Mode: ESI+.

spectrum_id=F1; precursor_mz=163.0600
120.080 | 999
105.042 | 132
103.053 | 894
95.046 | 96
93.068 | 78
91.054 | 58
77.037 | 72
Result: Unassigned. RT 35 s.

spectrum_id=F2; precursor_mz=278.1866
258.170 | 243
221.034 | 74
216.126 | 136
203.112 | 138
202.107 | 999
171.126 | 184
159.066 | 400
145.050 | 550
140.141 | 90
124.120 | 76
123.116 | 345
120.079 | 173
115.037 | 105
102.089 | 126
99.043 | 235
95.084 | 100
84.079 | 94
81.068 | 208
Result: Tentative composition C15H24N3O2+. This scan alone may not settle the call. Much of the strong signal is not assigned to this ion. RT 180 s.

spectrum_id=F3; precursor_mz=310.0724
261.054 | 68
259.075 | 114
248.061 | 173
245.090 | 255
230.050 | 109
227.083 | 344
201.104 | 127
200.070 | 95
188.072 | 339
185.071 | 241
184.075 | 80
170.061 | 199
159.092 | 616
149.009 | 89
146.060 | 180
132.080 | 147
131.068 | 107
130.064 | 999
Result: Reads as calcium adduct ion (CaC11H16N3O5+). RT 187 s.

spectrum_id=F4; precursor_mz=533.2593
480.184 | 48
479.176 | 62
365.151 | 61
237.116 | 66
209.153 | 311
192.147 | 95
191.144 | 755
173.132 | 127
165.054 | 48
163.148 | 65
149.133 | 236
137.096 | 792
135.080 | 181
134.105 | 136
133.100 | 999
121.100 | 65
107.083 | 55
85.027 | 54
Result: Tentatively CC1=CC(=O)CC(C)(C)C1C=CC(C)OC1OC(CO)C(O)C(O)C1OC1OC(CO)C(O)C(O)C1O or a related isomer (C25H40O12, [M+H]+). RT 193 s.
Peaks: 85.027 = C4H5O2+; 133.100 = C10H13+; 135.080 = C9H11O+; 137.096 = C9H13O+; 149.133 = C11H17+; 163.148 = C12H19+; 165.054 = C9H9O3+; 173.132 = C13H17+; 191.144 = C13H19O+; 209.153 = C13H21O2+
Possible structures for C25H40O12 [M+H]+ (probability): CC1=CC(=O)CC(C)(C)C1C=CC(C)OC1OC(CO)C(O)C(O)C1OC1OC(CO)C(O)C(O)C1O (0.12); CC1=CC(=O)CC(C)(C)C1C=CC(C)OC1OC(COC2OC(CO)C(O)C(O)C2O)C(O)C(O)C1O (0.11); not listed (0.77)

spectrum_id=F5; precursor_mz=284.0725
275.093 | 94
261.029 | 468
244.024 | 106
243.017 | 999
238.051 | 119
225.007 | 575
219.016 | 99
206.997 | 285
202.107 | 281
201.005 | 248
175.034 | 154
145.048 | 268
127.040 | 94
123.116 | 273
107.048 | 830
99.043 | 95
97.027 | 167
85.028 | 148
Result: Likely metal adduct ion. RT 218 s.

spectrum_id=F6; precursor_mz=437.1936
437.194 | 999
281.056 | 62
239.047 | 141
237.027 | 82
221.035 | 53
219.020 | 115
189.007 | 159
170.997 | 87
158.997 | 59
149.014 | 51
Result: Likely metal adduct ion. RT 334 s.

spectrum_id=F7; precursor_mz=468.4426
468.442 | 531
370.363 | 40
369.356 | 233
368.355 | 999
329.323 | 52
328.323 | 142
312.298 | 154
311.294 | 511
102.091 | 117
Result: Tentative composition C29H58NO3+. This spectrum alone may not be enough to confirm it. RT 476 s.

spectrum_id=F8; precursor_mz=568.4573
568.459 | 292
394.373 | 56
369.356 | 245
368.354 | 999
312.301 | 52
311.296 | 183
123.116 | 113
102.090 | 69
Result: Tentative composition C33H62NO6+. This scan alone may not settle the call. RT 479 s.

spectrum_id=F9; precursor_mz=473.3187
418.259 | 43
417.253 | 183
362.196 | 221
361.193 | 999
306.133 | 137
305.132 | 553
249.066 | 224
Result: Ion C29H46O3P+, likely [M+H]+ of C29H45O3P; structure open. RT 559 s.

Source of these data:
Species: Malus domestica
Acquired on: maXis
Preparation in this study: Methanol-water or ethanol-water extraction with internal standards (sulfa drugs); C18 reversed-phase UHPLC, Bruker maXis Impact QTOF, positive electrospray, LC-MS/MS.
Sample metadata: extract: ethanol-water (9:1); strain: Newtown Pippin; material: apple cider; method: maXis Impact HD, C18, positive
Accession: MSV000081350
